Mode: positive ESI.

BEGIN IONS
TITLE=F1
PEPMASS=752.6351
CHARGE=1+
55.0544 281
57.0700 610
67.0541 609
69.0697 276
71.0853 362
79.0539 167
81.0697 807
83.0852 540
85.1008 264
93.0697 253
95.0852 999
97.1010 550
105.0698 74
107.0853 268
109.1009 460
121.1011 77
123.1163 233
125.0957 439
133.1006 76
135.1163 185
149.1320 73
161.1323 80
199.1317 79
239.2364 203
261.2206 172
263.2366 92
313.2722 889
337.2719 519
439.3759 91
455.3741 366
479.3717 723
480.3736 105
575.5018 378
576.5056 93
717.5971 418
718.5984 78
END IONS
Ion formula probably C45H86NO7+. Elutes at 10.4 min.
Peaks:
m/z 575.5018 C37H67O4+ (C8H19NO3 lost)
m/z 479.3717 C29H51O5+
m/z 439.3759 C27H51O4+
m/z 337.2719 C21H37O3+
m/z 313.2722 C19H37O3+
m/z 263.2366 C18H31O+
m/z 261.2206 C18H29O+
m/z 239.2364 C16H31O+
m/z 199.1317 C11H19O3+
m/z 161.1323 C12H17+
m/z 149.1320 C11H17+
m/z 135.1163 C10H15+
m/z 133.1006 C10H13+
m/z 125.0957 C8H13O+
m/z 123.1163 C9H15+
m/z 121.1011 C9H13+
m/z 109.1009 C8H13+
m/z 107.0853 C8H11+
m/z 105.0698 C8H9+
m/z 97.1010 C7H13+
m/z 95.0852 C7H11+
m/z 93.0697 C7H9+
m/z 85.1008 C6H13+
m/z 83.0852 C6H11+
m/z 81.0697 C6H9+
m/z 79.0539 C6H7+
m/z 71.0853 C5H11+
m/z 69.0697 C5H9+
m/z 67.0541 C5H7+
m/z 57.0700 C4H9+
m/z 55.0544 C4H7+

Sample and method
Instrument: Q Exactive
Preparation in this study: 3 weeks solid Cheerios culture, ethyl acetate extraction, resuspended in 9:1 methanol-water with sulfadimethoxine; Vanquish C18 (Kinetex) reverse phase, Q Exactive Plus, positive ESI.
Sample metadata: material: fungal culture extract; run type: medium control; extract: ethyl acetate; time: 3 weeks; method: C18 reverse phase, positive ESI, Q Exactive
Title: Chemical and Genetic Fungal Diversity
